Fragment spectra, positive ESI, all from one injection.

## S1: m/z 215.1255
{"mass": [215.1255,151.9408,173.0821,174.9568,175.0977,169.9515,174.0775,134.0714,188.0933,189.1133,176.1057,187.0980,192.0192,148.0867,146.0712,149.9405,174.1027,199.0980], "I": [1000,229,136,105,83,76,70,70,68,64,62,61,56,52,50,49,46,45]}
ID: Low-mass fragments fit 148.0867 C8H10N3+, 134.0714 C7H8N3+. Formula: undetermined. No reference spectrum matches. Retention time: 510 s.

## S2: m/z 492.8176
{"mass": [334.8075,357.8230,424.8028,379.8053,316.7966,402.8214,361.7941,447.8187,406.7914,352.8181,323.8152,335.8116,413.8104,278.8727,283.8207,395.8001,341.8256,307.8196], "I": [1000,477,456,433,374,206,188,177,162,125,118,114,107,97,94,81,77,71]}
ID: Likely inorganic or metal-containing ion. (p = 0.80). Retention time: 505 s.

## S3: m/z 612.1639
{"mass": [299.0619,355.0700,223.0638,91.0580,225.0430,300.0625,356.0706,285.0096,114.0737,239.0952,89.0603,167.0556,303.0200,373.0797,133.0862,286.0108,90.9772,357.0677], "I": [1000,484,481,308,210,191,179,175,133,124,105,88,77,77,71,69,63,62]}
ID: Likely siloxane background ion. (p = 0.95). Retention time: 513 s.

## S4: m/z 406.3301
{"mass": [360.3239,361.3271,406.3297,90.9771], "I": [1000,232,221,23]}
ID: Best ion formula, uncertain: C23H45NNaO3+. This scan alone may not settle the call. (p = 0.90). Retention time: 503 s.
Candidates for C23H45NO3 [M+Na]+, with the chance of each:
  Serinolamide A, CCCCCCCCCCCCCC=CCCC(=O)N(C)C(CO)COC 0.21
  11-(dodecanoylamino)undecanoic acid, CCCCCCCCCCCC(=O)NCCCCCCCCCCC(=O)O 0.03
  other 0.76
Assigned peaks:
  360.3239 C22H43NNaO+ loss of CH2O2
  406.3297 C23H45NNaO3+ precursor

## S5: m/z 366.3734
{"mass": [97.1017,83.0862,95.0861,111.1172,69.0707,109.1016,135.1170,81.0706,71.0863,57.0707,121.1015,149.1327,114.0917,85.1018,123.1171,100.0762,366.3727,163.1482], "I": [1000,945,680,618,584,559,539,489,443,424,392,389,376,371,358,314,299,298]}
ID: Ion C24H48NO+, likely [M+H]+ of C24H47NO; structure open. (p = 0.93). Retention time: 512 s.
Assigned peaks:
  57.0707 C4H9+
  69.0707 C5H9+
  71.0863 C5H11+
  81.0706 C6H9+
  83.0862 C6H11+
  85.1018 C6H13+
  95.0861 C7H11+
  97.1017 C7H13+
  100.0762 C5H10NO+
  109.1016 C8H13+
  111.1172 C8H15+
  114.0917 C6H12NO+
  121.1015 C9H13+
  123.1171 C9H15+
  135.1170 C10H15+
  149.1327 C11H17+
  163.1482 C12H19+
  366.3727 C24H48NO+ precursor

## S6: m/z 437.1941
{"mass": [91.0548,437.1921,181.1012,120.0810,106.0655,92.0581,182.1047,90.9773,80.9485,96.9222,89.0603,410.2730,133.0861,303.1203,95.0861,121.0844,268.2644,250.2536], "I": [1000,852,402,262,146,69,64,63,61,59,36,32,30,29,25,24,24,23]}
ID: Low-mass fragments fit 120.0810 C8H10N+, 106.0655 C7H8N+, 91.0548 C7H7+. Possible markers: 120.0810 (phenylalanine immonium), 91.0548 (benzyl or tropylium). Formula: undetermined. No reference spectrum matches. Retention time: 511 s.

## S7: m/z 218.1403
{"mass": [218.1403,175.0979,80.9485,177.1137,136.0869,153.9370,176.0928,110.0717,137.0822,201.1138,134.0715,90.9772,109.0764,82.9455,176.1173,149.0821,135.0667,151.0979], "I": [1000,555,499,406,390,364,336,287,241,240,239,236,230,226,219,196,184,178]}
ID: Best ion formula, uncertain: C11H16N5+. (p = 0.56). Retention time: 513 s.
Assigned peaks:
  109.0764 C6H9N2+
  110.0717 C5H8N3+
  134.0715 C7H8N3+ loss of C4H8N2
  135.0667 C6H7N4+ loss of C5H9N
  136.0869 C7H10N3+ loss of C4H6N2
  137.0822 C6H9N4+ loss of C5H7N
  149.0821 C7H9N4+ loss of C4H7N
  151.0979 C7H11N4+ loss of C4H5N
  175.0979 C9H11N4+ loss of C2H5N
  176.0928 C8H10N5+ loss of C3H6
  201.1138 C11H13N4+ loss of NH3
  218.1403 C11H16N5+ precursor

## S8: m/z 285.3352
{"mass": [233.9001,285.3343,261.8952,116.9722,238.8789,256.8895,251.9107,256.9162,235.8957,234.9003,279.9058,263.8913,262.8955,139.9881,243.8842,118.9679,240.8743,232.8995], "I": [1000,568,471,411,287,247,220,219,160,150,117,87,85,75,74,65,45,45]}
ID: Likely inorganic or metal-containing ion. (p = 0.80). Retention time: 492 s.

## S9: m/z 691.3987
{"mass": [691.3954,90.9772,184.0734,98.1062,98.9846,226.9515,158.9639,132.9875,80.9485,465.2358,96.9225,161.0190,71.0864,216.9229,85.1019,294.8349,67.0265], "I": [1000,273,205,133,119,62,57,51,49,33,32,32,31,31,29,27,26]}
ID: Low-mass fragments fit 85.1019 C6H13+, 71.0864 C5H11+. Formula: undetermined. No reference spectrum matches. Retention time: 516 s.

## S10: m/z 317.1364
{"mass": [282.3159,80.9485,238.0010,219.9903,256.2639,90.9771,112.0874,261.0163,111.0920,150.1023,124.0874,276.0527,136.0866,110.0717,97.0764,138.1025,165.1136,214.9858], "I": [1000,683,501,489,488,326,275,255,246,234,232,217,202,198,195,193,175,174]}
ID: Low-mass fragments fit 150.1023 C8H12N3+, 138.1025 C7H12N3+, 136.0866 C7H10N3+, 124.0874 C6H10N3+, 112.0874 C5H10N3+, 111.0920 C6H11N2+, 110.0717 C5H8N3+, 97.0764 C5H9N2+. Possible markers: 110.0717 (histidine immonium). Formula: undetermined. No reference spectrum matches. Retention time: 513 s.

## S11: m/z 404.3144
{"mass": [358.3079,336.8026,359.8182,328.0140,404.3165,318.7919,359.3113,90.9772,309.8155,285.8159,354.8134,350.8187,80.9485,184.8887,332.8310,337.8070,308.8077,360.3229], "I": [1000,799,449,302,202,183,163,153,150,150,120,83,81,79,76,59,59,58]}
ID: Best ion formula, uncertain: C23H43NNaO3+. Another ion of the same compound would help confirm this. Much of the strong signal is not assigned to this ion. Retention time: 510 s.

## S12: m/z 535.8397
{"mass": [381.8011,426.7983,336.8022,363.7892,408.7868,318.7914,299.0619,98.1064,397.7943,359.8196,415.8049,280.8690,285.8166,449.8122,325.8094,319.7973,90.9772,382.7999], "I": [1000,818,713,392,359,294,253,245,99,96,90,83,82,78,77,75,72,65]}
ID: Likely inorganic or metal-containing ion. (p = 0.80). Retention time: 498 s.

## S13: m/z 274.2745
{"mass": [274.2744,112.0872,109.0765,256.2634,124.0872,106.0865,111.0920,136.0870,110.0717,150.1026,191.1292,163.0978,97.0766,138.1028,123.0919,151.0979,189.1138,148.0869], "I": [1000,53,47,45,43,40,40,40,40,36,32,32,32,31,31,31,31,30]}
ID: Best ion formula, uncertain: C16H36NO2+. Retention time: 487 s.

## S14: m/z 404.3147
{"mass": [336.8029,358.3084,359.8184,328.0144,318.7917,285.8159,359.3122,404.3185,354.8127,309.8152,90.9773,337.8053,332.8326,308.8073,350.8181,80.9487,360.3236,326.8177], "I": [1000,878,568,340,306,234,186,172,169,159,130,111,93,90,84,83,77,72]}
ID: Best ion formula, uncertain: C23H43NNaO3+. Another ion of the same compound would help confirm this. Much of the strong signal is not assigned to this ion. Retention time: 486 s.

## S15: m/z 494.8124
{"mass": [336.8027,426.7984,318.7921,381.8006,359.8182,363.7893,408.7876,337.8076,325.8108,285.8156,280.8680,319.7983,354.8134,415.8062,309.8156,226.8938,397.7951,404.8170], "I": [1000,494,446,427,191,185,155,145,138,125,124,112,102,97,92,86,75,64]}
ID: Likely inorganic or metal-containing ion. (p = 0.80). Retention time: 515 s.

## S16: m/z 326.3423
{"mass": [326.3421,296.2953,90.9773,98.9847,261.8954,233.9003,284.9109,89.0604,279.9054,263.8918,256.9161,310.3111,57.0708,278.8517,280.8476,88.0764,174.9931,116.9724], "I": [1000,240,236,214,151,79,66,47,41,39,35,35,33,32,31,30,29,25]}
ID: Low-mass fragments fit 89.0604 C4H9O2+, 88.0764 C4H10NO+, 57.0708 C4H9+. Possible markers: 89.0604 (polyethylene glycol unit). Formula: undetermined. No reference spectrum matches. Retention time: 485 s.

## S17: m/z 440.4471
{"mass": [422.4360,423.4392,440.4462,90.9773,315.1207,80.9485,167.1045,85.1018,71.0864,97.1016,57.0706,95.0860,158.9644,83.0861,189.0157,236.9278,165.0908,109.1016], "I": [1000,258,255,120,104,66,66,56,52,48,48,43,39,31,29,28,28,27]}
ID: Ranked ion formulas (unconfirmed): C28H58NO2+, score 0.91. Top candidate: [M+H]+ of C28H57NO2. Under C28H58NO2+: fragments: 422.4360 C28H56NO+, 97.1016 C7H13+, 95.0860 C7H11+, 85.1018 C6H13+, 71.0864 C5H11+, 57.0706 C4H9+. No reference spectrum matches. Retention time: 508 s.

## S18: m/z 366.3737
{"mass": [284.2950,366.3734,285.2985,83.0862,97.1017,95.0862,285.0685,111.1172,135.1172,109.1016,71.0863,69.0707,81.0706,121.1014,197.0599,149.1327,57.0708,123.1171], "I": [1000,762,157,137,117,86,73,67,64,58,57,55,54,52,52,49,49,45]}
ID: Likely the lipid FA 24:1 amide (C24H47NO, [M+H]+). (p = 0.73). Retention time: 487 s.
Assigned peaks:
  57.0708 C4H9+
  69.0707 C5H9+
  71.0863 C5H11+
  81.0706 C6H9+
  83.0862 C6H11+
  95.0862 C7H11+
  97.1017 C7H13+
  109.1016 C8H13+
  111.1172 C8H15+
  121.1014 C9H13+
  123.1171 C9H15+
  135.1172 C10H15+
  149.1327 C11H17+
  284.2950 C18H38NO+ loss of C6H10
  366.3734 C24H48NO+ precursor

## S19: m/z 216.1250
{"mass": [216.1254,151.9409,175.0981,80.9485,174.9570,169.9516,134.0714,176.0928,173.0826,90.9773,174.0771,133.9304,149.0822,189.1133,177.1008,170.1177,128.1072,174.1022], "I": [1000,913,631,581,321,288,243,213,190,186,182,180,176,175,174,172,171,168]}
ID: Best ion formula, uncertain: C11H14N5+. This scan alone may not settle the call. Retention time: 496 s.

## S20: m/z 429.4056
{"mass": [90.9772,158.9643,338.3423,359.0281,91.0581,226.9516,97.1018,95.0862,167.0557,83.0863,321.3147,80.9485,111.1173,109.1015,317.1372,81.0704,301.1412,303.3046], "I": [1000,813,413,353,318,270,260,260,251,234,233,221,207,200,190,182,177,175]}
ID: Neutral losses: C3H9NO2 to 338.3423. Low-mass fragments fit 111.1173 C8H15+, 109.1015 C8H13+, 97.1018 C7H13+, 95.0862 C7H11+, 83.0863 C6H11+, 81.0704 C6H9+. Formula: undetermined. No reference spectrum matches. Retention time: 514 s.

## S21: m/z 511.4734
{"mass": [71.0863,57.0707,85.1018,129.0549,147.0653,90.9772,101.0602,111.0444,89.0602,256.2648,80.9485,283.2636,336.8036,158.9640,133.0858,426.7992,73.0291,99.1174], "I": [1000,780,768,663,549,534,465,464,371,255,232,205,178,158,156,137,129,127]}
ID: Ion formula C32H63O4+; adduct and structure open. Class: Fatty Acyls. This scan alone may not settle the call. (p = 0.94). Retention time: 507 s.
Assigned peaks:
  57.0707 C4H9+
  71.0863 C5H11+
  73.0291 C3H5O2+
  85.1018 C6H13+
  99.1174 C7H15+
  101.0602 C5H9O2+
  111.0444 C6H7O2+
  129.0549 C6H9O3+
  147.0653 C6H11O4+
  283.2636 C18H35O2+

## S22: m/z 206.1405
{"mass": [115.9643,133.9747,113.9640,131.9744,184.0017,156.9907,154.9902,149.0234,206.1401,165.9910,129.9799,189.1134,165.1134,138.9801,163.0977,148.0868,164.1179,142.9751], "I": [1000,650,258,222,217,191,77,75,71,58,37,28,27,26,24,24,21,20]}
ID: Best ion formula, uncertain: C10H16N5+. The call may need more than this one scan. Much of the strong signal is not assigned to this ion. Retention time: 508 s.

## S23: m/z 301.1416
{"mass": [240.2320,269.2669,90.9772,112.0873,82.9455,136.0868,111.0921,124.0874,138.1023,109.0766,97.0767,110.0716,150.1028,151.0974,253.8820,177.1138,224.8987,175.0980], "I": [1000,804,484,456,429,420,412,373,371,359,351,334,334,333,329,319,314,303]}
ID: Low-mass fragments fit 150.1028 C8H12N3+, 138.1023 C7H12N3+, 136.0868 C7H10N3+, 124.0874 C6H10N3+, 112.0873 C5H10N3+, 111.0921 C6H11N2+, 110.0716 C5H8N3+, 109.0766 C6H9N2+, 97.0767 C5H9N2+. Possible markers: 110.0716 (histidine immonium). Formula: undetermined. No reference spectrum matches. Retention time: 486 s.

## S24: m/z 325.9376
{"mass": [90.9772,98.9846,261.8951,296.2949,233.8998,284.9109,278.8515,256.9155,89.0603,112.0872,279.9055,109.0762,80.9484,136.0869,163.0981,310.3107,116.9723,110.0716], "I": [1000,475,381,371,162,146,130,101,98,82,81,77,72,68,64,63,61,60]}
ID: Low-mass fragments fit 112.0872 C5H10N3+, 110.0716 C5H8N3+, 109.0762 C6H9N2+, 89.0603 C4H9O2+. Formula: undetermined. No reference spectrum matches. Retention time: 512 s.

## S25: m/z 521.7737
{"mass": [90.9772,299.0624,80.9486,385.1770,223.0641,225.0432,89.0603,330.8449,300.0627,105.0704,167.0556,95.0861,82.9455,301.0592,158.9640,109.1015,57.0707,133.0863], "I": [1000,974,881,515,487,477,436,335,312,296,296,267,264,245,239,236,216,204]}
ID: Low-mass fragments fit 133.0863 C6H13O3+, 109.1015 C8H13+, 105.0704 C8H9+, 95.0861 C7H11+, 89.0603 C4H9O2+, 57.0707 C4H9+. Possible markers: 133.0863 (polyethylene glycol unit), 89.0603 (polyethylene glycol unit). Formula: undetermined. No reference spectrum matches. Retention time: 486 s.

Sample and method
Instrument: Q Exactive Plus
Run type: pooled QC
Dataset: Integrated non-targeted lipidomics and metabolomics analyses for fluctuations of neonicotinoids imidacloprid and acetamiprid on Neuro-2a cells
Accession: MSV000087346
